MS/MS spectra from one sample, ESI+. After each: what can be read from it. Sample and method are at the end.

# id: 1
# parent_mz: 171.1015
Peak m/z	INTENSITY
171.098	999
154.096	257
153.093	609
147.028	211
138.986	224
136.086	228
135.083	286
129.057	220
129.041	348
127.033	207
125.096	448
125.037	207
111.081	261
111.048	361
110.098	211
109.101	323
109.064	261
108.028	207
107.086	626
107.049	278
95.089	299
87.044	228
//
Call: Neutral losses: CH2O2 to 125.096, C2H4O2 to 111.081, CH2O2 + H2O to 107.086. Low-mass fragments fit 111.081 C7H11O+, 109.101 C8H13+, 107.086 C8H11+. No formula scored well. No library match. Retention time: 2.3 min.

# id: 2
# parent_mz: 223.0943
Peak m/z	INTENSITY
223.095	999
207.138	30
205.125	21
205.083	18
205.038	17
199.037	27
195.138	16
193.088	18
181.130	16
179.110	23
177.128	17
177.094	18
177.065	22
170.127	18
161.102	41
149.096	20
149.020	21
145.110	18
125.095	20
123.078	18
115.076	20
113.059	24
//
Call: Neutral losses: H2O to 205.083. Assigned ions: 125.095 C6H14NaO+, 115.076 C6H11O2+. Best ion formula, uncertain: C10H16NaO4+. Retention time: 2.3 min.

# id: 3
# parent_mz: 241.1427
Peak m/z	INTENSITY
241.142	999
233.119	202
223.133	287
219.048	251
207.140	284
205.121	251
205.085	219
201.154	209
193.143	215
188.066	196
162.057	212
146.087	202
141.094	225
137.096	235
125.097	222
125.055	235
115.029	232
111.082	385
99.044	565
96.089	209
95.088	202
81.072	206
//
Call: Neutral losses: H2O to 223.133, 2 H2O to 205.121. Best ion formula, uncertain: C13H21O4+. A better scan would help confirm this. Some main peaks are unassigned, so the spectrum may be mixed. Retention time: 2.3 min.

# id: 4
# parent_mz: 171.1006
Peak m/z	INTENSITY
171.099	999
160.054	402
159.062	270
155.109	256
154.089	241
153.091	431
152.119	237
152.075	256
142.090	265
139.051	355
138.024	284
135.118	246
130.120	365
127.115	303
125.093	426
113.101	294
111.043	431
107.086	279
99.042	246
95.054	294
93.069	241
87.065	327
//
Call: Neutral losses: H2O to 153.091. Low-mass fragments fit 107.086 C8H11+, 93.069 C7H9+. No formula scored well. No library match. Retention time: 2.3 min.

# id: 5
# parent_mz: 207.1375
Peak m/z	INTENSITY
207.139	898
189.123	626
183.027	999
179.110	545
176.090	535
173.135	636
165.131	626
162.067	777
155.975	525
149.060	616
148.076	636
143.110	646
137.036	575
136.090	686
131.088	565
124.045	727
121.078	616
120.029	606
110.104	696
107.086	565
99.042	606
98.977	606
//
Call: Peaks explained: 149.060 C9H9O2+, 107.086 C8H11+. Best ion formula, uncertain: C13H19O2+. Some main peaks are unassigned, so the spectrum may be mixed. Retention time: 2.3 min.

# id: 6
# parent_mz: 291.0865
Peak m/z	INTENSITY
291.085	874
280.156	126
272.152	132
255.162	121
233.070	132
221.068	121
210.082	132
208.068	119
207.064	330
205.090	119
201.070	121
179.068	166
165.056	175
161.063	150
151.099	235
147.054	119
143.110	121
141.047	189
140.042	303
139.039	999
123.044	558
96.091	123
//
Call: Fragments: 207.064 C11H11O4+, 139.039 C7H7O3+, 123.044 C7H7O2+. Ion formula C15H15O6+; adduct and structure open. Retention time: 2.3 min.

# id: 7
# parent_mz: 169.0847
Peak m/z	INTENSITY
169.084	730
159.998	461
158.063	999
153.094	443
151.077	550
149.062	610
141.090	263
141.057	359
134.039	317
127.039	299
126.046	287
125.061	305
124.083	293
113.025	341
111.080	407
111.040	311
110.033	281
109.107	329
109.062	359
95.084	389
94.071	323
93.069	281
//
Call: Neutral losses: CO to 141.090, C2H2O3 to 95.084. Low-mass fragments fit 93.069 C7H9+. No formula scored well. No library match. Retention time: 2.3 min.

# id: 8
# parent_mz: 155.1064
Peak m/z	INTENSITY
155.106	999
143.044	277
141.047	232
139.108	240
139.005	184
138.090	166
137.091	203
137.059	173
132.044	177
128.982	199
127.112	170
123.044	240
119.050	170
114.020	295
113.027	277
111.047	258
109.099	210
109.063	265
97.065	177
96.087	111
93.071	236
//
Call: Neutral losses: CO to 127.112, C2H6O to 109.063. Assigned ions: 127.112 C8H15O+, 97.065 C6H9O+. Ion formula C9H15O2+; adduct and structure open. Some main peaks are unassigned, so the spectrum may be mixed. Retention time: 2.3 min.

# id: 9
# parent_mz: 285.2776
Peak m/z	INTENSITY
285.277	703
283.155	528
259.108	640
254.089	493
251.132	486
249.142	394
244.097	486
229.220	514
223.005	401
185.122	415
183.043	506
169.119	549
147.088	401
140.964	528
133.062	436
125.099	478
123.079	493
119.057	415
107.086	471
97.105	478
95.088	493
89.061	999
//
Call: Best ion formula, uncertain: C18H37O2+. A better scan would help confirm this. Some main peaks are unassigned, so the spectrum may be mixed. Retention time: 2.3 min.

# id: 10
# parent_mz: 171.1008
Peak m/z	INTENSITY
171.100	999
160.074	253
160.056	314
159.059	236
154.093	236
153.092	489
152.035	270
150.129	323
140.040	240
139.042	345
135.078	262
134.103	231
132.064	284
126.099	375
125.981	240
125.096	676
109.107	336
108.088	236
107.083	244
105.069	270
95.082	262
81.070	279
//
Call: Neutral losses: 2 H2O to 135.078, CH2O2 to 125.096, CH2O2 + H2O to 107.083. Ion formula C9H15O3+; adduct and structure open. A better scan would help confirm this. Some main peaks are unassigned, so the spectrum may be mixed. Retention time: 2.3 min.

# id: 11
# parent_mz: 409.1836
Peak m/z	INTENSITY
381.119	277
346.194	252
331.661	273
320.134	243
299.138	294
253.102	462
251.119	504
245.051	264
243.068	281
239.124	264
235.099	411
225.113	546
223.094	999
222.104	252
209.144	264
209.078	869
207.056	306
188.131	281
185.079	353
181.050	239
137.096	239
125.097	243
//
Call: Best ion formula, uncertain: C19H30NaO8+. Another ion of the same compound would help confirm this. Some main peaks are unassigned, so the spectrum may be mixed. Retention time: 2.4 min.

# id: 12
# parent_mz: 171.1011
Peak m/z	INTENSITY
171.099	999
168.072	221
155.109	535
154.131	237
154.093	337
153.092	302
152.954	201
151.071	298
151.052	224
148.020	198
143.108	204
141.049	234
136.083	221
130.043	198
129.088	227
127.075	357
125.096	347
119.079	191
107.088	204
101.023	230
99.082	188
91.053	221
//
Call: Neutral losses: CH2O2 to 125.096. Low-mass fragments fit 101.023 C4H5O3+. No formula scored well. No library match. Retention time: 2.4 min.

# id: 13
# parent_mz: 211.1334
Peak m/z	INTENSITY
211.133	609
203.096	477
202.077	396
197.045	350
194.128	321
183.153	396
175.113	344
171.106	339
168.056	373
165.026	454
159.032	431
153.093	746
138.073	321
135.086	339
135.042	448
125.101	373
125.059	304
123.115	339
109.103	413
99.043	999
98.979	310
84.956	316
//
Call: Neutral losses: 2 H2O to 175.113. Peaks explained: 175.113 C12H15O+, 125.059 C7H9O2+. Ion formula C12H19O3+; adduct and structure open. Some main peaks are unassigned, so the spectrum may be mixed. Retention time: 2.4 min.

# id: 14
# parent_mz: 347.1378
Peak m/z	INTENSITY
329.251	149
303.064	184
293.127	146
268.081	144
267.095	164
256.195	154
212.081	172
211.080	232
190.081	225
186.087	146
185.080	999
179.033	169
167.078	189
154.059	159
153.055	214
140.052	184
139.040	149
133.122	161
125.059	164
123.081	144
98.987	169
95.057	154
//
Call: Low-mass fragments fit 153.055 C8H9O3+, 139.040 C7H7O3+, 133.122 C7H17O2+. No formula scored well. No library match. Retention time: 2.4 min.

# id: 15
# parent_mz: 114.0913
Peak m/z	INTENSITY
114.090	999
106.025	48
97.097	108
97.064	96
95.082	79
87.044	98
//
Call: Neutral losses: NH3 to 97.064. Ion formula C6H12NO+; adduct and structure open. Retention time: 2.4 min.

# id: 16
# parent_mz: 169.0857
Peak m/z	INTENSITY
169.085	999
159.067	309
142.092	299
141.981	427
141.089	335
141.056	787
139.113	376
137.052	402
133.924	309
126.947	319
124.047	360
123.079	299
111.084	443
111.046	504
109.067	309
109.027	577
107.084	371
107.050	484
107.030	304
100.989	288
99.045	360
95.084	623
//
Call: Neutral losses: CH2O2 to 123.079, C2H2O3 to 95.084. Peaks explained: 109.027 C6H5O2+, 107.050 C7H7O+, 99.045 C5H7O2+. Ion C9H13O3+, likely [M+H]+ of C9H12O3; structure open. Some main peaks are unassigned, so the spectrum may be mixed. Retention time: 2.4 min.

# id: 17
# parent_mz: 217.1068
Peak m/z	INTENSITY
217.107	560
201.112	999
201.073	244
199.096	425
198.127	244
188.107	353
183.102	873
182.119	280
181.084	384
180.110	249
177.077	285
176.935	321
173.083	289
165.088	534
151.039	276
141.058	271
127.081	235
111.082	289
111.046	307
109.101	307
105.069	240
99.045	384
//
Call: Neutral losses: H2O to 199.096. Fragments: 199.096 C10H15O4+, 151.039 C8H7O3+, 109.101 C8H13+, 99.045 C5H7O2+. Best ion formula, uncertain: C10H17O5+. Some main peaks are unassigned, so the spectrum may be mixed. Retention time: 2.4 min.

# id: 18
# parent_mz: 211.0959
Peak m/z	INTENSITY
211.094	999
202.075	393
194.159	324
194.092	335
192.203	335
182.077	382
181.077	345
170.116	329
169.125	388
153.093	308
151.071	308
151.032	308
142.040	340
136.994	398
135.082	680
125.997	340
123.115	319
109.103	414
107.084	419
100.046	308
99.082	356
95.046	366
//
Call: Best ion formula, uncertain: C9H16NaO4+. A better scan would help confirm this. Some main peaks are unassigned, so the spectrum may be mixed. Retention time: 2.4 min.

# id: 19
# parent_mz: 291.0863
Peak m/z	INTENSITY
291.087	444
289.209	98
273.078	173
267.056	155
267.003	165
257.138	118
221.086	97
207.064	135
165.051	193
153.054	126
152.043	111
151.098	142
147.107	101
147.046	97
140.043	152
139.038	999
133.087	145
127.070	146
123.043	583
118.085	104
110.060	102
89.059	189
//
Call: Assigned ions: 139.038 C7H7O3+, 89.059 C4H9O2+. Ion formula C15H15O6+; adduct and structure open. Retention time: 2.4 min.

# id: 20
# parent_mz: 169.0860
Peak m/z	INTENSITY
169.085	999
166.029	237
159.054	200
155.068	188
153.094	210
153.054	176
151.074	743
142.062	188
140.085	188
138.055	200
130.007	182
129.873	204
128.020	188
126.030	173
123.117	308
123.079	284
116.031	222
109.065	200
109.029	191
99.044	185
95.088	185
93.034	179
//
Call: Neutral losses: H2O to 151.074, CH2O2 to 123.079, C2H4O2 to 109.065. Peaks explained: 123.079 C8H11O+, 109.065 C7H9O+. Ion formula C9H13O3+; adduct and structure open. Retention time: 2.4 min.

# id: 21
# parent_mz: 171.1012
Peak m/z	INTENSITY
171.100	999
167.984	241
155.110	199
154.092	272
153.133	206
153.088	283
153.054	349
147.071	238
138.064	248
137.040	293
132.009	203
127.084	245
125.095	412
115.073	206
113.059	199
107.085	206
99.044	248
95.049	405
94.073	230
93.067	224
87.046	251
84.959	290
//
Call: Neutral losses: CH2O2 to 125.095, CH2O2 + H2O to 107.085. Low-mass fragments fit 107.085 C8H11+, 99.044 C5H7O2+. No formula scored well. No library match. Retention time: 2.4 min.

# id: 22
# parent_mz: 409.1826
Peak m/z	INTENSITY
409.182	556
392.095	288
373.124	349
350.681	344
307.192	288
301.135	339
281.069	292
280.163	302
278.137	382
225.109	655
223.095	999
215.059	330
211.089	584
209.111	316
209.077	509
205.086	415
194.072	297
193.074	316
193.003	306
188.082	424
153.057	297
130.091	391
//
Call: Best ion formula, uncertain: C19H30NaO8+. Another ion of the same compound would help confirm this. Retention time: 2.5 min.

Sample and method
Listed for the study as a whole: Homo sapiens, environmental samples
Instrument: maXis
Preparation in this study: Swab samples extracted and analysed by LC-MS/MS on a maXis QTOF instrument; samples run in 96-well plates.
Sample: material: house floor surface
Data set: Amazon skin and environmental samples
